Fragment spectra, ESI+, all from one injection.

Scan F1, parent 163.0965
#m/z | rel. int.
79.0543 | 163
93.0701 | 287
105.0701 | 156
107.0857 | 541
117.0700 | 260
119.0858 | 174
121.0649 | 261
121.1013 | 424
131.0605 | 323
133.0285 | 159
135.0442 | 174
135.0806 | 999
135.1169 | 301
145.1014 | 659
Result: Low-mass fragments fit 131.0605 C8H7N2+. RT = 805 s

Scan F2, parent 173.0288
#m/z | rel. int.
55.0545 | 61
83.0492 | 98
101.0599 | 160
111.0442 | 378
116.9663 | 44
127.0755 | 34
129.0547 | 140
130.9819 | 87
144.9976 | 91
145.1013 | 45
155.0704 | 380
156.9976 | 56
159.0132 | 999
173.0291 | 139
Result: Low-mass fragments fit 101.0599 C5H9O2+, 55.0545 C4H7+. RT = 808 s

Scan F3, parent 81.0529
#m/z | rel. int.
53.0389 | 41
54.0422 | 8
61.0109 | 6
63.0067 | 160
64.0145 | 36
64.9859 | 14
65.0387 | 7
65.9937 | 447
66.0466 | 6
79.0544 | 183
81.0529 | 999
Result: Ion formula probably C5H6N+. What was isolated is the M+1 isotope of that ion. RT = 809 s

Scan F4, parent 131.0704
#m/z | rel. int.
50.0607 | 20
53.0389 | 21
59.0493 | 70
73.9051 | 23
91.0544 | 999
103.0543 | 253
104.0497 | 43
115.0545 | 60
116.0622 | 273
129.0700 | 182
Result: Low-mass fragments fit 59.0493 C3H7O+. RT = 809 s

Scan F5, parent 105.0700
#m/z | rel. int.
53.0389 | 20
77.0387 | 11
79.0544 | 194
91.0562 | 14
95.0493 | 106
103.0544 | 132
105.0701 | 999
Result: The ion is C8H9+. RT = 810 s

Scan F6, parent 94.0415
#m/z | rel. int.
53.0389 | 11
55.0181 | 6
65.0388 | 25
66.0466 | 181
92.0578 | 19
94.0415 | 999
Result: Precursor loses CO to 66.0466. Low-mass fragments fit 65.0388 C5H5+, 53.0389 C4H5+. RT = 810 s

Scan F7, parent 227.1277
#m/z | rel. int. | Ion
107.0856 | 180 | C8H11+ loss of C4H8O4
121.1013 | 212 | C9H13+ loss of C3H6O4
123.0806 | 436 | C8H11O+ loss of C4H8O3
157.1014 | 186 | 
163.1119 | 330 | C11H15O+ loss of CH2O2 + H2O
171.0805 | 250 | 
171.1170 | 264 | 
181.1013 | 308 | 
181.1224 | 219 | C11H17O2+ loss of CH2O2
185.0963 | 512 | 
199.1120 | 999 | 
209.0965 | 387 | 
209.1174 | 254 | C12H17O3+ loss of H2O
227.1271 | 434 | C12H19O4+ precursor
Result: C12H19O4+; most likely C12H18O4 as [M+H]+. No structure assigned. Estimated probability 0.82. RT = 812 s

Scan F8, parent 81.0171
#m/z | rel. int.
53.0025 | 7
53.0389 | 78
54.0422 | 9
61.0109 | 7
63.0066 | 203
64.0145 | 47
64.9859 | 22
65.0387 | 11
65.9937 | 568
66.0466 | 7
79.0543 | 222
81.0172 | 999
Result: Precursor loses H2O to 63.0066. RT = 813 s

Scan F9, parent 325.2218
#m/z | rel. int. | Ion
57.0338 | 824 | C3H5O+
59.0494 | 754 | C3H7O+
69.0700 | 96 | C5H9+
73.0285 | 287 | C3H5O2+
75.0442 | 529 | C3H7O2+
89.0598 | 798 | C4H9O2+
97.0649 | 134 | C6H9O+
99.0806 | 106 | C6H11O+
113.0598 | 186 | C6H9O2+
115.0755 | 421 | C6H11O2+
133.0861 | 999 | C6H13O3+ loss of C9H20O4
279.1222 | 101 | 
307.1165 | 98 | 
307.1527 | 117 | 
Result: C15H33O7+; most likely C15H32O7 as [M+H]+. No structure assigned. Estimated probability 0.81. RT = 817 s

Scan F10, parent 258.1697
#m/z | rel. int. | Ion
111.0806 | 516 | C7H11O+ loss of C6H13NO3
113.0599 | 999 | C6H9O2+ loss of C7H15NO2
195.1384 | 166 | C12H19O2+ loss of CH5NO2
205.1225 | 149 | C13H17O2+ loss of 2 H2O + NH3
212.1066 | 106 | 
212.1164 | 148 | 
214.0865 | 106 | 
216.1020 | 154 | 
223.1331 | 356 | C13H19O3+ loss of H2O + NH3
230.0812 | 172 | 
230.1168 | 134 | 
230.1281 | 116 | 
240.1018 | 164 | 
241.1441 | 177 | C13H21O4+ loss of NH3
Result: Ion formula probably C13H24NO4+. Estimated probability 0.88. RT = 819 s

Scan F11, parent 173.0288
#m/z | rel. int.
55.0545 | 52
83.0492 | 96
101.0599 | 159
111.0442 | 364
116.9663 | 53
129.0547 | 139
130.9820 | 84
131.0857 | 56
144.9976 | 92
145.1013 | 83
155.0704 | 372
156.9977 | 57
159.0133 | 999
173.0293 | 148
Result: Low-mass fragments fit 101.0599 C5H9O2+, 55.0545 C4H7+. RT = 819 s

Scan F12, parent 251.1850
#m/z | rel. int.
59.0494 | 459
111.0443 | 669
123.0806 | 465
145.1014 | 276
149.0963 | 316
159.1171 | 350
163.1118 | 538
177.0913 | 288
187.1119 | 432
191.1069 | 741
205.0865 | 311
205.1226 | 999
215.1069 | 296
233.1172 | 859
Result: Ion formula probably C12H27O5+. This scan alone may not settle the call. RT = 819 s

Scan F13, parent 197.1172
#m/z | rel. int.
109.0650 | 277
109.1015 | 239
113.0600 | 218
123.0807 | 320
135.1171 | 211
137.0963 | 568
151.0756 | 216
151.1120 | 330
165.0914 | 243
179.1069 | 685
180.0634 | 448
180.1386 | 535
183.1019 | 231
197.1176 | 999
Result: Precursor loses H2O to 179.1069, CH4O to 165.0914, CH2O2 to 151.1120, C2H4O2 to 137.0963. Low-mass fragments fit 151.1120 C10H15O+, 137.0963 C9H13O+, 135.1171 C10H15+, 123.0807 C8H11O+, 113.0600 C6H9O2+, 109.1015 C8H13+, 109.0650 C7H9O+. RT = 820 s

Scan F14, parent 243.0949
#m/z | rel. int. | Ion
105.0336 | 35 | 
169.0608 | 30 | 
173.0964 | 23 | 
180.0633 | 999 | C7H9F3NO+ loss of CH5NO2
183.1170 | 26 | 
187.1119 | 23 | 
197.0896 | 286 | C7H12F3N2O+ loss of CH2O2
197.1329 | 45 | 
201.0914 | 28 | 
201.1276 | 31 | 
215.1069 | 51 | 
215.1437 | 31 | 
225.0919 | 22 | 
225.1277 | 35 | 
Result: Ion formula probably C8H14F3N2O3+. This spectrum alone may not be enough to confirm it. Estimated probability 0.60. RT = 820 s.
Chance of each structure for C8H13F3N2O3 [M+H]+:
  N(6)-trifluoroacetyl-lysine, NC(CCCCNC(=O)C(F)(F)F)C(=O)O: 0.33
  other: 0.67

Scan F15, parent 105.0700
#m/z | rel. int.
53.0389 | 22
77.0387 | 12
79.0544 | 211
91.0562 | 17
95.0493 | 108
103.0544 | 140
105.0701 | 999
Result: The ion is C8H9+. RT = 821 s

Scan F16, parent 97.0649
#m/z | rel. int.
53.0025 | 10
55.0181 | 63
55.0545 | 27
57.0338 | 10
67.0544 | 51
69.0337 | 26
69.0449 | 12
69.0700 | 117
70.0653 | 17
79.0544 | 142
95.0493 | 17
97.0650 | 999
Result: Precursor loses H2O to 79.0544, CO to 69.0700, CH2O to 67.0544, C3H6 to 55.0181. Low-mass fragments fit 95.0493 C6H7O+, 79.0544 C6H7+, 69.0700 C5H9+, 69.0449 C3H5N2+, 69.0337 C4H5O+, 67.0544 C5H7+, 57.0338 C3H5O+, 55.0545 C4H7+, 55.0181 C3H3O+. RT = 822 s

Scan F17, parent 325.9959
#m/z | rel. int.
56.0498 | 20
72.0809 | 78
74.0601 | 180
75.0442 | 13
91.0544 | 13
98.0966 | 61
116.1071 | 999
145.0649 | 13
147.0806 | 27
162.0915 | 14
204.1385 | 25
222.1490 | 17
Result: The ion is C8H15Cl3NO6+. This scan alone may not settle the call. Estimated probability 0.95. RT = 823 s

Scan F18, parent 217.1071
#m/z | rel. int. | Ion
83.0492 | 64 | C5H7O+ loss of C5H10O4
83.0856 | 57 | C6H11+ loss of C4H6O5
85.0649 | 54 | C5H9O+ loss of C5H8O4
111.0442 | 244 | C6H7O2+ loss of C4H10O3
129.0548 | 76 | C6H9O3+ loss of C4H8O2
155.0704 | 999 | C8H11O3+ loss of C2H6O2
157.1013 | 47 | 
171.1170 | 83 | 
173.0811 | 227 | C8H13O4+ loss of C2H4O
175.1120 | 53 | 
189.1277 | 49 | 
199.0968 | 54 | C10H15O4+ loss of H2O
199.1122 | 50 | 
217.1064 | 857 | C10H17O5+ precursor
Result: C10H17O5+; most likely C10H16O5 as [M+H]+. No structure assigned. Estimated probability 0.76. RT = 823 s.
Chance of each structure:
  Lactone G (AA-DEG), O=C1CCCCC(=O)OCCOCCO1 as [M+H]+: 0.30
  bis(2-hydroxyethyl) hexanedioate, O=C(CCCCC(=O)OCCO)OCCO as [M+H-H2O]+: 0.06
  other: 0.64

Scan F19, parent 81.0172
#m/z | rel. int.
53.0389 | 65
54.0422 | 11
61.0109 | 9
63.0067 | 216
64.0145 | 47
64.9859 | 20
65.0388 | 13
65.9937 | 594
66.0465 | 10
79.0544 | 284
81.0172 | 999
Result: Precursor loses H2O to 63.0067. RT = 824 s

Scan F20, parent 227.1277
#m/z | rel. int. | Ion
121.1014 | 235 | C9H13+ loss of C3H6O4
123.0805 | 543 | C8H11O+ loss of C4H8O3
157.1014 | 206 | 
167.1068 | 206 | C10H15O2+ loss of C2H4O2
171.0807 | 234 | 
171.1171 | 286 | 
181.0862 | 273 | C10H13O3+ loss of C2H6O
181.1013 | 340 | 
181.1226 | 237 | C11H17O2+ loss of CH2O2
185.0964 | 467 | 
199.1121 | 999 | 
209.0963 | 369 | 
209.1176 | 296 | C12H17O3+ loss of H2O
227.1277 | 340 | C12H19O4+ precursor
Result: C12H19O4+; most likely C12H18O4 as [M+H]+. No structure assigned. Estimated probability 0.82. RT = 825 s

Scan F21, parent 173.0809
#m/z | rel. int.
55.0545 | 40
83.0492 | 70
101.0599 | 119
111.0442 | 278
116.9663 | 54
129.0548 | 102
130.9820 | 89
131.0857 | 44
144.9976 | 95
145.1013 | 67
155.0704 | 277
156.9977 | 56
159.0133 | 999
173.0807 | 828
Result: Ion formula probably C8H13O4+. May be an in-source fragment. RT = 826 s

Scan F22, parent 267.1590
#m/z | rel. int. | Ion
113.0599 | 384 | C6H9O2+ loss of C9H14O2
139.0755 | 528 | C8H11O2+ loss of C7H12O2
161.0964 | 314 | C11H13O+ loss of C4H10O3
175.1118 | 310 | C12H15O+ loss of C3H8O3
179.1069 | 374 | C11H15O2+ loss of C4H8O2
193.0863 | 439 | C11H13O3+ loss of C4H10O
203.1070 | 422 | C13H15O2+ loss of C2H8O2
207.1017 | 372 | C12H15O3+ loss of C3H8O
209.1175 | 698 | C12H17O3+ loss of C3H6O
221.1172 | 771 | C13H17O3+ loss of C2H6O
249.1120 | 563 | 
249.1490 | 314 | C15H21O3+ loss of H2O
253.1072 | 999 | 
267.1574 | 851 | C15H23O4+ precursor
Result: C15H23O4+; most likely C15H22O4 as [M+H]+. No structure assigned. Estimated probability 0.84. RT = 828 s

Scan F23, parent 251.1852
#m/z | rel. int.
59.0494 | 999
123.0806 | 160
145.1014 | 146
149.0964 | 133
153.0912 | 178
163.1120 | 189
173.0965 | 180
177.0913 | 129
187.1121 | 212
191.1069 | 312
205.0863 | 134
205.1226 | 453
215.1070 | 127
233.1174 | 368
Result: Ion formula probably C12H27O5+. RT = 830 s

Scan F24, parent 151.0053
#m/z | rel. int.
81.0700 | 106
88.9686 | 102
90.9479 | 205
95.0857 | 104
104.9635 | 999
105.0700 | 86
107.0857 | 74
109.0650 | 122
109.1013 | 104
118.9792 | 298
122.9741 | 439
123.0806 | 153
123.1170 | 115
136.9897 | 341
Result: Reads as inorganic or metal-containing ion. Estimated probability 0.80. RT = 830 s

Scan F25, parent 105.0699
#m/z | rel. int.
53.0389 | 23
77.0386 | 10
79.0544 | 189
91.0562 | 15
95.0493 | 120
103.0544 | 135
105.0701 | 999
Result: The ion is C8H9+. RT = 832 s

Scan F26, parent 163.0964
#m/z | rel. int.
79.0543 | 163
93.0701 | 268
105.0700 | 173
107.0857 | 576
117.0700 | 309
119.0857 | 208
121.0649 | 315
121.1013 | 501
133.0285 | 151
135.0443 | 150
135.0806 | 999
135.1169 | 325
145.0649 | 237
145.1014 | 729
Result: Unassigned. RT = 832 s

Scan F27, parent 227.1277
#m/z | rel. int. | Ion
109.0649 | 244 | C7H9O+ loss of C5H10O3
121.1014 | 367 | C9H13+ loss of C3H6O4
123.0806 | 999 | C8H11O+ loss of C4H8O3
125.0963 | 312 | C8H13O+ loss of C4H6O3
149.0964 | 312 | C10H13O+ loss of C2H6O3
163.1118 | 255 | C11H15O+ loss of CH2O2 + H2O
169.0860 | 317 | C9H13O3+ loss of C3H6O
181.1012 | 319 | 
185.0964 | 360 | 
191.1069 | 240 | C12H15O2+ loss of 2 H2O
199.1120 | 869 | 
209.0963 | 260 | 
209.1177 | 221 | C12H17O3+ loss of H2O
227.1278 | 658 | C12H19O4+ precursor
Result: C12H19O4+; most likely C12H18O4 as [M+H]+. No structure assigned. Estimated probability 0.86. RT = 835 s

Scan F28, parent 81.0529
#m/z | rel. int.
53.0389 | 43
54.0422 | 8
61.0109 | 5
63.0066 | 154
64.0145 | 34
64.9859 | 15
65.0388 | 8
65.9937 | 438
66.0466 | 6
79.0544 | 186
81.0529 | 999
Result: Ion formula probably C5H6N+. What was isolated is the M+1 isotope of that ion. RT = 836 s

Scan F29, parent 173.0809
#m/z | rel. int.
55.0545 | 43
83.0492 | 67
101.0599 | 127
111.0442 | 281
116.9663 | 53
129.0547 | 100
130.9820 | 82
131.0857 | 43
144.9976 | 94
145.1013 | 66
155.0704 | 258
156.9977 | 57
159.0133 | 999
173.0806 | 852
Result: The ion is C8H13O4+. May be an in-source fragment. RT = 837 s

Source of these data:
Acquired on: Q Exactive HF
Material: river surface water
Method: LC-HRMS Q Exactive HF, positive mode
Setting: river, Luxembourg monitoring
Extract: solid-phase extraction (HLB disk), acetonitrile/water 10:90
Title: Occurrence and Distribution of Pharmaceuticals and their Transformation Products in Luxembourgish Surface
